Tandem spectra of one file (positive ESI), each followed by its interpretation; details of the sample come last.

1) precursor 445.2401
TALL | 329.158 [C14H26NaO7+]	445.240 [C20H38NaO9+ (precursor)]
MEDIUM | 91.013	103.072	121.053	197.114 [C9H18NaO3+]	271.115 [C11H20NaO6+]	299.181 [C14H28NaO5+]	387.260
SHORT | 230.948	241.139 [C11H22NaO4+]	269.034	285.130 [C12H22NaO6+]	286.904
Annotation: Tentative composition C20H38NaO9+. RT = 652 s

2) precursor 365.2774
TALL | 126.052 [C4H9NNaO2+]	240.232 [C15H30NO+]	307.271
MEDIUM | 57.070 [C4H9+]	58.065 [C3H8N+]	71.086 [C5H11+]	85.102 [C6H13+]	95.086 [C7H11+]	183.174 [C12H23O+]	262.214
SHORT | 97.101 [C7H13+]	108.041	123.064	136.072
Annotation: [M+Na]+ of C19H38N2O3; probably Lauramidopropyl betaine, CCCCCCCCCCCC(=O)NCCC[N+](C)(C)CC(=O)[O-] or a near isomer. Class: Carboxylic acids and derivatives. RT = 637 s.
Ranked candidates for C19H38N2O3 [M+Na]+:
  Lauramidopropyl betaine, CCCCCCCCCCCC(=O)NCCC[N+](C)(C)CC(=O)[O-]: 0.75
  something else: 0.25

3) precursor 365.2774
TALL | 126.052 [C4H9NNaO2+]	240.232 [C15H30NO+]	307.271 [C17H36N2NaO+ (C2H2O2 lost)]
MEDIUM | 57.070 [C4H9+]	58.065 [C3H8N+]	71.086 [C5H11+]	109.102 [C8H13+]	183.174 [C12H23O+]	262.214
SHORT | 81.070	85.101 [C6H13+]	95.034	95.086	128.952
Annotation: [M+Na]+ of C19H38N2O3; probably Lauramidopropyl betaine, CCCCCCCCCCCC(=O)NCCC[N+](C)(C)CC(=O)[O-] or a near isomer. Class: Carboxylic acids and derivatives. RT = 651 s.
Ranked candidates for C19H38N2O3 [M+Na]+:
  Lauramidopropyl betaine, CCCCCCCCCCCC(=O)NCCC[N+](C)(C)CC(=O)[O-]: 0.86
  something else: 0.14

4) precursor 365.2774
TALL | 126.053 [C4H9NNaO2+]	240.232 [C15H30NO+]	307.271
MEDIUM | 57.070 [C4H9+]	58.065 [C3H8N+]	71.086 [C5H11+]	85.101 [C6H13+]	95.086 [C7H11+]	183.174 [C12H23O+]	262.213 [C15H29NNaO+]
SHORT | 81.070	95.035	136.072	178.120
Annotation: [M+Na]+ of C19H38N2O3; probably Lauramidopropyl betaine, CCCCCCCCCCCC(=O)NCCC[N+](C)(C)CC(=O)[O-] or a near isomer. Class: Carboxylic acids and derivatives. RT = 658 s.
Ranked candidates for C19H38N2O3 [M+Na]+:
  Lauramidopropyl betaine, CCCCCCCCCCCC(=O)NCCC[N+](C)(C)CC(=O)[O-]: 0.85
  something else: 0.15

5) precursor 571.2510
TALL | 83.049 [C5H7O+]	511.230 [C27H36NaO8+ (C2H4O2 lost)]
MEDIUM | 81.034 [C5H5O+]	91.013	97.103 [C7H13+]	143.085 [C11H11+]	177.092 [C11H13O2+]	205.084 [C10H14NaO3+]	283.169	351.156 [C20H24NaO4+]	411.177	451.207 [C25H32NaO6+]	471.201	571.252 [C29H40NaO10+ (precursor)]
Annotation: Tentative composition C29H40NaO10+. RT = 646 s.
Ranked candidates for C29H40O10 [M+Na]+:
  CC=C(C)C(=O)OC1C(O)CC2C(C)(C3CC4C=COC4O3)C(C)CC(OC(C)=O)C2(COC(C)=O)C12CO2: 0.13
  CCC(C)C(=O)OC1C(O)CC2C(C)(C3CC4C=COC4O3)C(C)=CC(OC(C)=O)C2(COC(C)=O)C12CO2: 0.05
  something else: 0.82

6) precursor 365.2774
TALL | 126.052 [C4H9NNaO2+]	240.231 [C15H30NO+]
MEDIUM | 57.070 [C4H9+]	58.065 [C3H8N+]	85.101 [C6H13+]	95.085 [C7H11+]	183.173 [C12H23O+]	262.213 [C15H29NNaO+]	307.270 [C17H36N2NaO+ (C2H2O2 lost)]
SHORT | 55.055	71.085	95.034	109.100	136.073
Annotation: [M+Na]+ of C19H38N2O3; probably Lauramidopropyl betaine, CCCCCCCCCCCC(=O)NCCC[N+](C)(C)CC(=O)[O-] or a near isomer. Class: Carboxylic acids and derivatives. RT = 657 s.
Ranked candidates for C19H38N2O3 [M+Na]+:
  Lauramidopropyl betaine, CCCCCCCCCCCC(=O)NCCC[N+](C)(C)CC(=O)[O-]: 0.86
  something else: 0.14

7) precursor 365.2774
TALL | 126.052 [C4H9NNaO2+]	240.232 [C15H30NO+]	307.272
MEDIUM | 57.070 [C4H9+]	71.086 [C5H11+]	91.013	95.086 [C7H11+]	183.174 [C12H23O+]	262.213 [C15H29NNaO+]
SHORT | 58.065	62.983 [C2NaO+]	67.056	95.034	109.100
Annotation: [M+Na]+ of C19H38N2O3; probably Lauramidopropyl betaine, CCCCCCCCCCCC(=O)NCCC[N+](C)(C)CC(=O)[O-] or a near isomer. Class: Carboxylic acids and derivatives. RT = 635 s.
Ranked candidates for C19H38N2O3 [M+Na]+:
  Lauramidopropyl betaine, CCCCCCCCCCCC(=O)NCCC[N+](C)(C)CC(=O)[O-]: 0.74
  something else: 0.26

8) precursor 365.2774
TALL | 126.052 [C4H9NNaO2+]	240.232 [C15H30NO+]	307.272
MEDIUM | 57.070 [C4H9+]	58.065 [C3H8N+]	71.086 [C5H11+]	262.214 [C15H29NNaO+]
SHORT | 46.038	95.085	109.101	123.065	183.174 [C12H23O+]
Annotation: [M+Na]+ of C19H38N2O3; probably Lauramidopropyl betaine, CCCCCCCCCCCC(=O)NCCC[N+](C)(C)CC(=O)[O-] or a near isomer. Class: Carboxylic acids and derivatives. RT = 653 s.
Ranked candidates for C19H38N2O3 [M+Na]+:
  Lauramidopropyl betaine, CCCCCCCCCCCC(=O)NCCC[N+](C)(C)CC(=O)[O-]: 0.75
  something else: 0.25

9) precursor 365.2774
TALL | 126.053 [C4H9NNaO2+]	240.232 [C15H30NO+]	307.271 [C17H36N2NaO+ (C2H2O2 lost)]
MEDIUM | 57.070 [C4H9+]	71.085 [C5H11+]	85.101 [C6H13+]	95.085 [C7H11+]	183.173 [C12H23O+]	262.213 [C15H29NNaO+]
SHORT | 58.064	95.033	108.042	136.072	201.009
Annotation: [M+Na]+ of C19H38N2O3; probably Lauramidopropyl betaine, CCCCCCCCCCCC(=O)NCCC[N+](C)(C)CC(=O)[O-] or a near isomer. Class: Carboxylic acids and derivatives. RT = 649 s.
Ranked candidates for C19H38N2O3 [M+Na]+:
  Lauramidopropyl betaine, CCCCCCCCCCCC(=O)NCCC[N+](C)(C)CC(=O)[O-]: 0.75
  something else: 0.25

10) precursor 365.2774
TALL | 126.052 [C4H9NNaO2+]	240.232 [C15H30NO+]	307.272
MEDIUM | 57.070 [C4H9+]	71.086 [C5H11+]	85.101 [C6H13+]	109.101 [C8H13+]	183.175 [C12H23O+]	262.214 [C15H29NNaO+]
SHORT | 67.054	91.013	95.086 [C7H11+]	123.064	137.080
Annotation: [M+Na]+ of C19H38N2O3; probably Lauramidopropyl betaine, CCCCCCCCCCCC(=O)NCCC[N+](C)(C)CC(=O)[O-] or a near isomer. Class: Carboxylic acids and derivatives. RT = 643 s.
Ranked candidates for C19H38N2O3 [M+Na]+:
  Lauramidopropyl betaine, CCCCCCCCCCCC(=O)NCCC[N+](C)(C)CC(=O)[O-]: 0.75
  something else: 0.25

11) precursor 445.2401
TALL | 197.116	271.115 [C11H20NaO6+]	329.155 [C14H26NaO7+]	445.240 [C20H38NaO9+ (precursor)]
MEDIUM | 59.049 [C3H7O+]	76.998	128.953	148.034	157.082 [C6H14NaO3+]	215.050	215.122	285.132 [C12H22NaO6+]	299.183 [C14H28NaO5+]	387.258
Annotation: Tentative composition C20H38NaO9+. RT = 648 s

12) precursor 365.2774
TALL | 126.052 [C4H9NNaO2+]	240.232 [C15H30NO+]	307.272
MEDIUM | 57.070 [C4H9+]	58.065 [C3H8N+]	71.085 [C5H11+]	85.101 [C6H13+]	109.101 [C8H13+]	262.213 [C15H29NNaO+]
SHORT | 81.069	95.034	109.049	172.920	256.952
Annotation: [M+Na]+ of C19H38N2O3; probably Lauramidopropyl betaine, CCCCCCCCCCCC(=O)NCCC[N+](C)(C)CC(=O)[O-] or a near isomer. Class: Carboxylic acids and derivatives. RT = 642 s.
Ranked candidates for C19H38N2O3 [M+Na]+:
  Lauramidopropyl betaine, CCCCCCCCCCCC(=O)NCCC[N+](C)(C)CC(=O)[O-]: 0.75
  something else: 0.25

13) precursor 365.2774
TALL | 126.052 [C4H9NNaO2+]	240.231 [C15H30NO+]	307.271 [C17H36N2NaO+ (C2H2O2 lost)]
MEDIUM | 57.070 [C4H9+]	58.065 [C3H8N+]	71.085 [C5H11+]	109.101 [C8H13+]	136.072 [C6H11NNaO+]	183.174 [C12H23O+]	262.212 [C15H29NNaO+]
SHORT | 85.101 [C6H13+]	91.012	95.086	123.065
Annotation: [M+Na]+ of C19H38N2O3; probably Lauramidopropyl betaine, CCCCCCCCCCCC(=O)NCCC[N+](C)(C)CC(=O)[O-] or a near isomer. Class: Carboxylic acids and derivatives. RT = 634 s.
Ranked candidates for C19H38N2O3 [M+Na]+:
  Lauramidopropyl betaine, CCCCCCCCCCCC(=O)NCCC[N+](C)(C)CC(=O)[O-]: 0.74
  something else: 0.26

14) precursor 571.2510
TALL | 83.049 [C5H7O+]	411.175 [C22H28NaO6+]	511.230 [C27H36NaO8+ (C2H4O2 lost)]	571.249 [C29H40NaO10+ (precursor)]
MEDIUM | 81.034 [C5H5O+]	91.013	117.068	145.064 [C10H9O+]	149.097 [C10H13O+]	193.123 [C12H17O2+]	271.131	278.125	351.157	451.209
Annotation: Tentative composition C29H40NaO10+. RT = 649 s

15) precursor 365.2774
TALL | 126.051 [C4H9NNaO2+]	240.231 [C15H30NO+]	307.271
MEDIUM | 57.070 [C4H9+]	71.085 [C5H11+]	85.101 [C6H13+]	183.172	262.214 [C15H29NNaO+]
SHORT | 58.066 [C3H8N+]	62.982	81.070	91.013	109.102
Annotation: [M+Na]+ of C19H38N2O3; probably Lauramidopropyl betaine, CCCCCCCCCCCC(=O)NCCC[N+](C)(C)CC(=O)[O-] or a near isomer. Class: Carboxylic acids and derivatives. RT = 639 s.
Ranked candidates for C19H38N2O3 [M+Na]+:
  Lauramidopropyl betaine, CCCCCCCCCCCC(=O)NCCC[N+](C)(C)CC(=O)[O-]: 0.75
  something else: 0.25

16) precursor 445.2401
TALL | 271.115 [C11H20NaO6+]	329.159 [C14H26NaO7+]	445.240 [C20H38NaO9+ (precursor)]
MEDIUM | 76.996	80.946	91.013	148.034	185.013	197.115 [C9H18NaO3+]	215.123	285.132 [C12H22NaO6+]	387.258
SHORT | 128.953	244.968
Annotation: Tentative composition C20H38NaO9+. RT = 636 s

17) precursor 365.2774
TALL | 126.053 [C4H9NNaO2+]	240.232 [C15H30NO+]	307.271 [C17H36N2NaO+ (C2H2O2 lost)]
MEDIUM | 57.070 [C4H9+]	58.065 [C3H8N+]	71.086 [C5H11+]	85.101 [C6H13+]	183.174 [C12H23O+]	262.214 [C15H29NNaO+]
SHORT | 83.086	95.086 [C7H11+]	109.101	123.066	136.073
Annotation: [M+Na]+ of C19H38N2O3; probably Lauramidopropyl betaine, CCCCCCCCCCCC(=O)NCCC[N+](C)(C)CC(=O)[O-] or a near isomer. Class: Carboxylic acids and derivatives. RT = 645 s.
Ranked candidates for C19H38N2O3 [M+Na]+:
  Lauramidopropyl betaine, CCCCCCCCCCCC(=O)NCCC[N+](C)(C)CC(=O)[O-]: 0.75
  something else: 0.25

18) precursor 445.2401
TALL | 271.115 [C11H20NaO6+]	329.156 [C14H26NaO7+]	445.240 [C20H38NaO9+ (precursor)]
MEDIUM | 59.049 [C3H7O+]	62.980	91.012	128.953	145.019	183.100	197.113 [C9H18NaO3+]	215.124 [C9H20NaO4+]	225.008	269.035	387.257
Annotation: Tentative composition C20H38NaO9+. RT = 635 s

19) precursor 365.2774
TALL | 126.052 [C4H9NNaO2+]	240.231 [C15H30NO+]	307.272
MEDIUM | 55.054 [C4H7+]	57.070 [C4H9+]	58.065 [C3H8N+]	71.086 [C5H11+]	83.086 [C6H11+]	85.101 [C6H13+]	109.102 [C8H13+]	136.072 [C6H11NNaO+]	183.172	262.214
SHORT | 365.278 [C19H38N2NaO3+ (precursor)]
Annotation: [M+Na]+ of C19H38N2O3; probably Lauramidopropyl betaine, CCCCCCCCCCCC(=O)NCCC[N+](C)(C)CC(=O)[O-] or a near isomer. Class: Carboxylic acids and derivatives. RT = 640 s.
Ranked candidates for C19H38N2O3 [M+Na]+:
  Lauramidopropyl betaine, CCCCCCCCCCCC(=O)NCCC[N+](C)(C)CC(=O)[O-]: 0.84
  something else: 0.16

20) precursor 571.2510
TALL | 511.229 [C27H36NaO8+ (C2H4O2 lost)]	571.251 [C29H40NaO10+ (precursor)]
MEDIUM | 57.033 [C3H5O+]	83.049 [C5H7O+]	123.080	171.117 [C13H15+]	177.090	287.013	351.155 [C20H24NaO4+]	369.164 [C20H26NaO5+]	411.176 [C22H28NaO6+]	429.189	451.207	483.236
Annotation: Tentative composition C29H40NaO10+. RT = 647 s.
Ranked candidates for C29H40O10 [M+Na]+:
  CC=C(C)C(=O)OC1C(O)CC2C(C)(C3CC4C=COC4O3)C(C)CC(OC(C)=O)C2(COC(C)=O)C12CO2: 0.13
  CCC(C)C(=O)OC1C(O)CC2C(C)(C3CC4C=COC4O3)C(C)=CC(OC(C)=O)C2(COC(C)=O)C12CO2: 0.09
  something else: 0.78

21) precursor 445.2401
TALL | 329.156 [C14H26NaO7+]	445.239 [C20H38NaO9+ (precursor)]
MEDIUM | 59.049 [C3H7O+]	91.013	132.002	148.034	157.084 [C6H14NaO3+]	197.114 [C9H18NaO3+]	215.122	241.138	271.114 [C11H20NaO6+]	285.130 [C12H22NaO6+]	299.179	387.258
Annotation: Tentative composition C20H38NaO9+. RT = 656 s

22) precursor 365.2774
TALL | 126.052 [C4H9NNaO2+]	240.232 [C15H30NO+]	307.272
MEDIUM | 57.070 [C4H9+]	58.066 [C3H8N+]	71.085 [C5H11+]	109.101 [C8H13+]	183.173 [C12H23O+]	262.214 [C15H29NNaO+]
SHORT | 81.070	83.085	85.102	95.034	95.086 [C7H11+]
Annotation: [M+Na]+ of C19H38N2O3; probably Lauramidopropyl betaine, CCCCCCCCCCCC(=O)NCCC[N+](C)(C)CC(=O)[O-] or a near isomer. Class: Carboxylic acids and derivatives. RT = 652 s.
Ranked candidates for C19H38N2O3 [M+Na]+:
  Lauramidopropyl betaine, CCCCCCCCCCCC(=O)NCCC[N+](C)(C)CC(=O)[O-]: 0.86
  something else: 0.14

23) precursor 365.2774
TALL | 126.053 [C4H9NNaO2+]	240.232 [C15H30NO+]	307.272
MEDIUM | 57.071 [C4H9+]	58.065 [C3H8N+]	71.086 [C5H11+]	85.101 [C6H13+]	262.214 [C15H29NNaO+]
SHORT | 67.056	95.085 [C7H11+]	109.101 [C8H13+]	123.064	183.175	365.276 [C19H38N2NaO3+ (precursor)]
Annotation: [M+Na]+ of C19H38N2O3; probably Lauramidopropyl betaine, CCCCCCCCCCCC(=O)NCCC[N+](C)(C)CC(=O)[O-] or a near isomer. Class: Carboxylic acids and derivatives. RT = 656 s.
Ranked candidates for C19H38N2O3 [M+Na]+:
  Lauramidopropyl betaine, CCCCCCCCCCCC(=O)NCCC[N+](C)(C)CC(=O)[O-]: 0.75
  something else: 0.25

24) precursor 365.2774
TALL | 126.053 [C4H9NNaO2+]	240.232 [C15H30NO+]	307.272
MEDIUM | 57.070 [C4H9+]	58.065 [C3H8N+]	71.086 [C5H11+]	95.086 [C7H11+]	262.213 [C15H29NNaO+]
SHORT | 85.101	97.101	109.101 [C8H13+]	136.072	183.174 [C12H23O+]
Annotation: [M+Na]+ of C19H38N2O3; probably Lauramidopropyl betaine, CCCCCCCCCCCC(=O)NCCC[N+](C)(C)CC(=O)[O-] or a near isomer. Class: Carboxylic acids and derivatives. RT = 648 s.
Ranked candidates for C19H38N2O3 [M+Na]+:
  Lauramidopropyl betaine, CCCCCCCCCCCC(=O)NCCC[N+](C)(C)CC(=O)[O-]: 0.75
  something else: 0.25

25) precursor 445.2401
TALL | 271.114 [C11H20NaO6+]	329.155 [C14H26NaO7+]	445.241 [C20H38NaO9+ (precursor)]
MEDIUM | 76.998	91.013	121.049 [C4H9O4+]	139.073 [C6H12NaO2+]	148.035	169.043	197.114 [C9H18NaO3+]	285.128	300.862	357.212 [C15H33O9+ (C5H5Na lost)]	387.255
Annotation: Tentative composition C20H38NaO9+. RT = 649 s

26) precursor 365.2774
TALL | 126.053 [C4H9NNaO2+]	240.232 [C15H30NO+]	307.272
MEDIUM | 57.070 [C4H9+]	58.065 [C3H8N+]	71.086 [C5H11+]	95.085 [C7H11+]	136.073 [C6H11NNaO+]	183.173 [C12H23O+]	262.213 [C15H29NNaO+]
SHORT | 91.013	109.102	206.919
Annotation: [M+Na]+ of C19H38N2O3; probably Lauramidopropyl betaine, CCCCCCCCCCCC(=O)NCCC[N+](C)(C)CC(=O)[O-] or a near isomer. Class: Carboxylic acids and derivatives. RT = 638 s.
Ranked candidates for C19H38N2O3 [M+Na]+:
  Lauramidopropyl betaine, CCCCCCCCCCCC(=O)NCCC[N+](C)(C)CC(=O)[O-]: 0.75
  something else: 0.25

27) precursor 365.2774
TALL | 126.053 [C4H9NNaO2+]	240.232 [C15H30NO+]	307.271 [C17H36N2NaO+ (C2H2O2 lost)]
MEDIUM | 57.071 [C4H9+]	71.086 [C5H11+]	95.085 [C7H11+]	109.102 [C8H13+]	183.174 [C12H23O+]	262.214 [C15H29NNaO+]
SHORT | 58.066	76.997	85.101	91.013	95.035
Annotation: [M+Na]+ of C19H38N2O3; probably Lauramidopropyl betaine, CCCCCCCCCCCC(=O)NCCC[N+](C)(C)CC(=O)[O-] or a near isomer. Class: Carboxylic acids and derivatives. RT = 647 s.
Ranked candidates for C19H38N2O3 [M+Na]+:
  Lauramidopropyl betaine, CCCCCCCCCCCC(=O)NCCC[N+](C)(C)CC(=O)[O-]: 0.75
  something else: 0.25

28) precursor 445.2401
TALL | 329.156 [C14H26NaO7+]	445.240 [C20H38NaO9+ (precursor)]
MEDIUM | 76.997	146.920	148.032	157.082 [C6H14NaO3+]	194.965	197.113	199.025 [C8H7O6+]	271.116 [C11H20NaO6+]	299.182 [C14H28NaO5+]	308.777	387.254
SHORT | 285.125
Annotation: Tentative composition C20H38NaO9+. RT = 654 s

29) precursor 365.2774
TALL | 126.052 [C4H9NNaO2+]	240.232 [C15H30NO+]	307.271
MEDIUM | 57.070 [C4H9+]	58.065 [C3H8N+]	71.085 [C5H11+]	85.101 [C6H13+]	183.174 [C12H23O+]	262.214 [C15H29NNaO+]
SHORT | 81.070	95.035	95.086 [C7H11+]	108.042	109.101
Annotation: [M+Na]+ of C19H38N2O3; probably Lauramidopropyl betaine, CCCCCCCCCCCC(=O)NCCC[N+](C)(C)CC(=O)[O-] or a near isomer. Class: Carboxylic acids and derivatives. RT = 644 s.
Ranked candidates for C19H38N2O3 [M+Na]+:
  Lauramidopropyl betaine, CCCCCCCCCCCC(=O)NCCC[N+](C)(C)CC(=O)[O-]: 0.76
  something else: 0.24

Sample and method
Sample origin: Euphorbia amygdaloides ssp semiperfoliata
Study design: Supercritical fluid chromatography MS/MS of an extract and fractions from the plant Euphorbia amygdaloides ssp semiperfoliata collected in Corsica. The data characterise diterpene content of the extract and its fractions.
Preparation in this study: Plant extract and fractions analysed by supercritical fluid chromatography (CO2 with ethanol) on an Agilent 6540 QTOF.
Method: SFC-QTOF MS/MS, Agilent 6540, CO2 with ethanol
Study: SFC-MS/MS of extract and fractions from Euphorbia amygdaloides ssp semiperfoliata (Euphorbiaceae, plant)
